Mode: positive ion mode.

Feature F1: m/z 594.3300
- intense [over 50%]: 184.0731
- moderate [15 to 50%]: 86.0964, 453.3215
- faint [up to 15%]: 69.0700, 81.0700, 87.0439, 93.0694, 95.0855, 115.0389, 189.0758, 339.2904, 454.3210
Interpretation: Ranked ion formulas (unconfirmed): C28H52NO10S+ 0.34. Low-mass fragments fit 115.0389 C5H7O3+, 95.0855 C7H11+, 87.0439 C4H7O2+, 86.0964 C5H12N+, 81.0700 C6H9+. RT 389 s.

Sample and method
Species: Mus musculus
MS platform: Q Exactive
Method: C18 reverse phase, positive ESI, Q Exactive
Extract: methanol-water (1:1)
Material: adrenal gland
Sex: female
Project: ABX 3D Mouse Plates 17-21
Tags: Antibiotics, mouse models
Repository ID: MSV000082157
